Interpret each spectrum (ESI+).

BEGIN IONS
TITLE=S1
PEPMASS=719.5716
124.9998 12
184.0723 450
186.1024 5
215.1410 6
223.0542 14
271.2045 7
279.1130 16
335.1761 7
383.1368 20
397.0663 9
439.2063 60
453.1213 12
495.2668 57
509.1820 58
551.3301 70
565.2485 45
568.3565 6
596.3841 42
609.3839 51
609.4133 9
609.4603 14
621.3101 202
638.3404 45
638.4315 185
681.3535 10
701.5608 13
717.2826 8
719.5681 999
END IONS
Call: Ion formula probably C39H80N2O7P+. This scan alone may not settle the call. Eluted at 5.7 min.

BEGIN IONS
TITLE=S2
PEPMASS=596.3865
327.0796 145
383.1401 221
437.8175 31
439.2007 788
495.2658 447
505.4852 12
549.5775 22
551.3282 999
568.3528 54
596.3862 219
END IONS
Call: Mass differences fit C2H7N to 551.3282. Tentative formulas, best first: C36H55NO4P+, score 0.14. Eluted at 5.7 min.

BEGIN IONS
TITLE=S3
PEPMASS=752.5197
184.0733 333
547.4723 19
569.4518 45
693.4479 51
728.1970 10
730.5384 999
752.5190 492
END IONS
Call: Ion formula probably C40H76NNaO8P+. This scan alone may not settle the call. Much of the strong signal is not assigned to this ion. Eluted at 5.6 min.

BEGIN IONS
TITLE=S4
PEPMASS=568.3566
327.0776 54 C18H16O4P+
383.1414 132 C22H24O4P+
439.2025 479 C26H32O4P+
495.2625 388
551.3281 999 C34H48O4P+ (loss of NH3)
568.3568 98 C34H51NO4P+ precursor
END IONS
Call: Likely formula C34H47O4P ([M+NH4]+, ion C34H51NO4P+). Confidence 0.90. Eluted at 5.7 min.
Ranked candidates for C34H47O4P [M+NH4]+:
  bis(2,4-ditert-butylphenyl) phenyl phosphate, CC(C)(C)c1ccc(OP(=O)(Oc2ccccc2)Oc2ccc(C(C)(C)C)cc2C(C)(C)C)c(C(C)(C)C)c1 0.22
  CC(C)(C)c1ccc(OP(=O)(Oc2ccc(C(C)(C)C)cc2)Oc2ccc(C(C)(C)C)cc2C(C)(C)C)cc1 (in silico) 0.12
  something else 0.66

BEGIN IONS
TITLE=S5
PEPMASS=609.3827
59.0623 145
59.0718 20
125.0064 11
327.0784 145
383.1417 238 C22H24O4P+
439.2016 665 C26H32O4P+
489.2518 10
495.2634 473 C30H40O4P+
499.2673 21
551.3278 999 C34H48O4P+ (loss of C2H6N2)
553.2929 17
555.3232 72
568.3438 17
568.3636 42
596.3849 362
596.4820 29
609.3817 494 C36H54N2O4P+ precursor
END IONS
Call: Ion formula probably C36H54N2O4P+. Another ion of the same compound would help confirm this. Confidence 0.87. Eluted at 5.7 min.

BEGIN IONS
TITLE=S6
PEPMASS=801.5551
203.1426 51 C14H19O+
219.1738 999 C15H23O+
219.7930 18
219.9224 26
220.0219 18
220.0383 14
220.1418 63
220.2571 18
560.2761 12
566.3585 17
616.3358 12
672.3983 15
728.4636 73 C44H62N3O6+ (loss of C4H11N)
730.5381 28
752.5203 40
784.5250 399 C48H70N3O6+ (loss of NH3)
798.9801 29
801.5490 920 C48H73N4O6+ precursor
END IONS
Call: Tentatively Irganox 3114, CC(C)(C)c1cc(Cn2c(=O)n(Cc3cc(C(C)(C)C)c(O)c(C(C)(C)C)c3)c(=O)n(Cc3cc(C(C)(C)C)c(O)c(C(C)(C)C)c3)c2=O)cc(C(C)(C)C)c1O (C48H69N3O6, [M+NH4]+). Confidence 0.66. Eluted at 5.6 min.
Ranked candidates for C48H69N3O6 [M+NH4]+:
  Irganox 3114, CC(C)(C)c1cc(Cn2c(=O)n(Cc3cc(C(C)(C)C)c(O)c(C(C)(C)C)c3)c(=O)n(Cc3cc(C(C)(C)C)c(O)c(C(C)(C)C)c3)c2=O)cc(C(C)(C)C)c1O 0.66
  something else 0.34

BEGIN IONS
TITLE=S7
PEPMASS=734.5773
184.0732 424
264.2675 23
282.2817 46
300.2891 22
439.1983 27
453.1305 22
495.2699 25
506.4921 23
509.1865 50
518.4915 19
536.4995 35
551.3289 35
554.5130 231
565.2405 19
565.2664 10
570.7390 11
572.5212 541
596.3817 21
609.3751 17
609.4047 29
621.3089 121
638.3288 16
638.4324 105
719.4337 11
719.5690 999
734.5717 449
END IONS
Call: Mass differences fit C6H10O5 to 572.5212, C6H12O6 to 554.5130. Eluted at 5.7 min.

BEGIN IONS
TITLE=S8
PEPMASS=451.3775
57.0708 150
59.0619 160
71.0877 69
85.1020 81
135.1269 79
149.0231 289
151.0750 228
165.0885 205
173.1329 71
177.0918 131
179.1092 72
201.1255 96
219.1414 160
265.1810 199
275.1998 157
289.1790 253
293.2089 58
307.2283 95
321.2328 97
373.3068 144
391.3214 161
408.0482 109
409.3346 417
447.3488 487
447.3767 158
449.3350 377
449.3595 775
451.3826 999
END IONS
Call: Low-mass fragments fit 173.1329 C13H17+, 85.1020 C6H13+, 57.0708 C4H9+. Eluted at 5.6 min.

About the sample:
Species: Mus musculus
Sample: treatment: maternal control diet plus BPA; material: plasma; time: 10 months
Data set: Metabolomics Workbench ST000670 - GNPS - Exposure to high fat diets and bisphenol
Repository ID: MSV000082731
